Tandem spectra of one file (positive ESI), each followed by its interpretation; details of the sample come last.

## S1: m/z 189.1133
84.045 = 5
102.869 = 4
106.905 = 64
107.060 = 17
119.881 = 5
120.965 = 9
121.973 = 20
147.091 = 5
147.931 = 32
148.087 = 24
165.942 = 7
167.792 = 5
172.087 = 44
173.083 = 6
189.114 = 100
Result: Composition C10H13N4+; not identified further. Retention 318 s.

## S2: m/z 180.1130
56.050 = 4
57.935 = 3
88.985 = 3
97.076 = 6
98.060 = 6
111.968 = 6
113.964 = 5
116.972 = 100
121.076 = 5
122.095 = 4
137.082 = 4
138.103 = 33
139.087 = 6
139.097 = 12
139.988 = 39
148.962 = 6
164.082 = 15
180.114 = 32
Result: Tentative composition C9H14N3O+. This ion alone may not settle the call. Some main peaks are unassigned, so the spectrum may be mixed. Retention 319 s.

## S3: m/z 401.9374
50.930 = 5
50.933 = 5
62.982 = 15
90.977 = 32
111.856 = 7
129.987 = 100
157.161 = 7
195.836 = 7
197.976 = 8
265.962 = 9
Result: Reads as inorganic or metal-containing ion. (p = 0.80). Retention 321 s.

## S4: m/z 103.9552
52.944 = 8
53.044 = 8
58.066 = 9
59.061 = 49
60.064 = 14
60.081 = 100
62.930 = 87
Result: Unassigned. Retention 322 s.

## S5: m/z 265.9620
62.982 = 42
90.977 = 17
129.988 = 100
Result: Reads as inorganic or metal-containing ion. (p = 0.80). Retention 325 s.

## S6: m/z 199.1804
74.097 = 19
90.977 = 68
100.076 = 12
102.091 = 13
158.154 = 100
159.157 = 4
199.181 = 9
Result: Tentative composition C11H23N2O+. (p = 0.89). Retention 328 s.
Peaks:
- 74.097 = C4H12N+ loss of C7H11NO
- 100.076 = C5H10NO+ loss of C6H13N
- 102.091 = C5H12NO+ loss of C6H11N
- 158.154 = C9H20NO+ loss of C2H3N
- 199.181 = precursor

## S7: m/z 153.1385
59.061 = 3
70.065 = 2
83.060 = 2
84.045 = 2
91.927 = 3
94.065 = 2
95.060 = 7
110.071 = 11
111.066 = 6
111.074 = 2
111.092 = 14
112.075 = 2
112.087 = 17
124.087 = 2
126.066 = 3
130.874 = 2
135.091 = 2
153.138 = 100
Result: Tentative composition C9H17N2+. This ion alone may not settle the call. Retention 333 s.

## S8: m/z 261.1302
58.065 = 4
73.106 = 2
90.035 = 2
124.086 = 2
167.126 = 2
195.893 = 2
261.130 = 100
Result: Composition C10H22NaO6+; not identified further. This ion alone may not settle the call. Retention 339 s.

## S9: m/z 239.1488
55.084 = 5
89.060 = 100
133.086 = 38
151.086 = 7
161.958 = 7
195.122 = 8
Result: Likely pentaethylene glycol, OCCOCCOCCOCCOCCO or a close isomer (C10H22O6, [M+H]+). Class: Organooxygen compounds. (p = 0.80). Retention 339 s.
Candidates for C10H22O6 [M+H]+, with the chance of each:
- pentaethylene glycol, OCCOCCOCCOCCOCCO: 0.44
- none of these: 0.56
Peaks:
- 89.060 = C4H9O2+ loss of C6H14O4
- 133.086 = C6H13O3+ loss of C4H10O3
- 195.122 = C8H19O5+ loss of C2H4O

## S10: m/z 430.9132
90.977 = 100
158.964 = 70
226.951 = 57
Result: Likely salt cluster ion: C6H6O12Na7+. (p = 0.84). Retention 339 s.

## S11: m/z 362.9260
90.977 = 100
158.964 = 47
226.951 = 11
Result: Likely salt cluster ion: C5H5O10Na6+. (p = 0.94). Retention 340 s.

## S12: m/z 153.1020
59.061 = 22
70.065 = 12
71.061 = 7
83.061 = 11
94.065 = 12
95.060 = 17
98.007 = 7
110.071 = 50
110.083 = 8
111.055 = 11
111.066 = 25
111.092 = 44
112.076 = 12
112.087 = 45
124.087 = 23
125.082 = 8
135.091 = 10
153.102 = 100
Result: Tentative composition C8H13N2O+. (p = 0.56). Retention 341 s.
Peaks:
- 59.061 = C2H7N2+ loss of C6H6O
- 70.065 = C4H8N+ loss of C4H5NO
- 71.061 = C3H7N2+ loss of C5H6O
- 83.061 = C4H7N2+ loss of C4H6O
- 94.065 = C6H8N+ loss of C2H5NO
- 95.060 = C5H7N2+ loss of C3H6O
- 111.055 = C5H7N2O+ loss of C3H6
- 111.092 = C6H11N2+ loss of C2H2O
- 112.076 = C6H10NO+ loss of C2H3N
- 135.091 = C8H11N2+ loss of H2O
- 153.102 = precursor

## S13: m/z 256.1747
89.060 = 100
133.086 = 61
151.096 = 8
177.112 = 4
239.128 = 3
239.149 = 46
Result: [M+NH4]+ of C10H22O6; best candidate, uncertain: pentaethylene glycol, OCCOCCOCCOCCOCCO. Class: Organooxygen compounds. (p = 0.64). Retention 342 s.
Candidates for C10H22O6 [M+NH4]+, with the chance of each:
- pentaethylene glycol, OCCOCCOCCOCCOCCO: 0.64
- none of these: 0.36
Peaks:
- 89.060 = C4H9O2+ loss of C6H17NO4
- 133.086 = C6H13O3+ loss of C4H13NO3
- 151.096 = C6H15O4+ loss of C4H11NO2
- 177.112 = C8H17O4+ loss of C2H9NO2
- 239.149 = C10H23O6+ loss of NH3

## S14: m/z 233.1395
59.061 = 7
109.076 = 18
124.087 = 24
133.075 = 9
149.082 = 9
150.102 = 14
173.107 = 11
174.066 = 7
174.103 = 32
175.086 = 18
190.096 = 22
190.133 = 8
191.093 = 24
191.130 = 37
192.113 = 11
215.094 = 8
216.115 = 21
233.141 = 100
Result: Tentative composition C12H17N4O+. (p = 0.78). Retention 342 s.
Peaks:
- 59.061 = C2H7N2+ loss of C10H10N2O
- 109.076 = C6H9N2+ loss of C6H8N2O
- 124.087 = C6H10N3+ loss of C6H7NO
- 133.075 = C8H9N2+ loss of C4H8N2O
- 149.082 = C7H9N4+ loss of C5H8O
- 150.102 = C8H12N3+ loss of C4H5NO
- 173.107 = C11H13N2+ loss of CH4N2O
- 174.066 = C9H8N3O+ loss of C3H9N
- 174.103 = C10H12N3+ loss of C2H5NO
- 175.086 = C10H11N2O+ loss of C2H6N2
- 190.096 = C10H12N3O+ loss of C2H5N
- 190.133 = C11H16N3+ loss of HNCO
- 191.093 = C9H11N4O+ loss of C3H6
- 192.113 = C10H14N3O+ loss of C2H3N
- 233.141 = precursor

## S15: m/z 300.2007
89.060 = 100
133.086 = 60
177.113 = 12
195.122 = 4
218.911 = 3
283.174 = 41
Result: [M+NH4]+ of C12H26O7; best candidate, uncertain: Hexaethylene glycol, OCCOCCOCCOCCOCCOCCO. (p = 0.53). Retention 343 s.
Candidates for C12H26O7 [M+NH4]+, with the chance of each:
- Hexaethylene glycol, OCCOCCOCCOCCOCCOCCO: 0.53
- none of these: 0.47
Peaks:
- 89.060 = C4H9O2+
- 133.086 = C6H13O3+ loss of C6H17NO4
- 283.174 = C12H27O7+ loss of NH3

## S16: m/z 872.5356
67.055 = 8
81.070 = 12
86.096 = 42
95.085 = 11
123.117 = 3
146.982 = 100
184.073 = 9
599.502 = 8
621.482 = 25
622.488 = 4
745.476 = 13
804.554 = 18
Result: Unassigned. Retention 344 s.

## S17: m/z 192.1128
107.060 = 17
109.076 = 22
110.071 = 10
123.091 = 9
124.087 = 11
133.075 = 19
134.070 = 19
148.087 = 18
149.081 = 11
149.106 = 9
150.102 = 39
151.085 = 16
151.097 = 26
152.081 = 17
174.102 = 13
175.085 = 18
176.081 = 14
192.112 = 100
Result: Tentative composition C10H14N3O+. (p = 0.78). Retention 344 s.
Peaks:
- 107.060 = C6H7N2+ loss of C4H7NO
- 109.076 = C6H9N2+ loss of C4H5NO
- 110.071 = C5H8N3+ loss of C5H6O
- 123.091 = C7H11N2+ loss of C3H3NO
- 124.087 = C6H10N3+ loss of C4H4O
- 133.075 = C8H9N2+ loss of C2H5NO
- 134.070 = C7H8N3+ loss of C3H6O
- 148.087 = C8H10N3+ loss of C2H4O
- 149.106 = C9H13N2+ loss of HNCO
- 150.102 = C8H12N3+ loss of C2H2O
- 152.081 = C7H10N3O+ loss of C3H4
- 174.102 = C10H12N3+ loss of H2O
- 176.081 = C9H10N3O+ loss of CH4
- 192.112 = precursor

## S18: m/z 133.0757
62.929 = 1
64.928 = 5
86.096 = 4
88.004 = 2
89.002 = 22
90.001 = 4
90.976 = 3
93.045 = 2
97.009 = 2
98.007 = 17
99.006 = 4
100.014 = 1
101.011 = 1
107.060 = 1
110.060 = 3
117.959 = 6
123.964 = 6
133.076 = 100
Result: Tentative composition C8H9N2+. This ion alone may not settle the call. Retention 345 s.

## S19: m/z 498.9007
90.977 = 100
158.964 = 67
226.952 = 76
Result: Likely salt cluster ion: C7H3O10F6Na6+. (p = 0.96). Retention 345 s.

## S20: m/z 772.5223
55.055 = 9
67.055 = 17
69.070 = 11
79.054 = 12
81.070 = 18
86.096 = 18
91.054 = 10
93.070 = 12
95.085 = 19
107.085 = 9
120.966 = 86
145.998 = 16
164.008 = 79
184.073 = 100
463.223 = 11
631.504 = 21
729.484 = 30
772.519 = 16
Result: Tentative composition C43H76NNaO7P+. This ion alone may not settle the call. (p = 0.78). Retention 347 s.
Peaks:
- 55.055 = C4H7+
- 67.055 = C5H7+
- 69.070 = C5H9+
- 79.054 = C6H7+
- 81.070 = C6H9+
- 86.096 = C5H12N+
- 91.054 = C7H7+
- 93.070 = C7H9+
- 95.085 = C7H11+
- 107.085 = C8H11+
- 145.998 = C2H6NNaO3P+
- 164.008 = C2H8NNaO4P+
- 729.484 = C41H71NaO7P+ loss of C2H5N
- 772.519 = precursor

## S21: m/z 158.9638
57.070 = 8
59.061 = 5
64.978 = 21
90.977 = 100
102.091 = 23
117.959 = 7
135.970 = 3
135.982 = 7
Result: Reads as inorganic or metal-containing ion. (p = 0.80). Retention 351 s.

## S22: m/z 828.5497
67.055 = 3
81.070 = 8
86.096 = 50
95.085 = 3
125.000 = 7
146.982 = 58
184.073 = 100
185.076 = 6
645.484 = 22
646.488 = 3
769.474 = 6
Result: Tentative composition C46H80NNaO8P+. (p = 0.85). Retention 354 s.
Peaks:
- 81.070 = C6H9+
- 86.096 = C5H12N+
- 146.982 = C2H5NaO4P+
- 769.474 = C43H71NaO8P+ loss of C3H9N

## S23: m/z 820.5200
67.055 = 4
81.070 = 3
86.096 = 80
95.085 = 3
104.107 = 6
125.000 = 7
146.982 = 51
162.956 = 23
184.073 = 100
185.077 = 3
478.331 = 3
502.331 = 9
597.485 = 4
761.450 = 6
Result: No annotation. Retention 355 s.

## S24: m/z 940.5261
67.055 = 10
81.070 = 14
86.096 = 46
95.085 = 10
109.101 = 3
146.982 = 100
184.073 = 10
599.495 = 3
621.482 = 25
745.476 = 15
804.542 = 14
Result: No annotation. Retention 355 s.

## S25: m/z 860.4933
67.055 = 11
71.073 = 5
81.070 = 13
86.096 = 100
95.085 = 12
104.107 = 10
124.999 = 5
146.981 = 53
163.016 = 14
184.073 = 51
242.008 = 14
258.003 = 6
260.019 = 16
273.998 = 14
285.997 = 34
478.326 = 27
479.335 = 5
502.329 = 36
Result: No confident match or formula. Retention 355 s.

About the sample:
Mass spectrometer: Q Exactive
Study design: NIST SRM-1950 human plasma reference material was extracted with 80% ethanol and run on five different C18 UHPLC columns with a Q-Exactive. The design compares column chemistry and particle size across a serial dilution series.
Sample metadata: method: Kinetex 1.3 um C18; run type: blank
Study: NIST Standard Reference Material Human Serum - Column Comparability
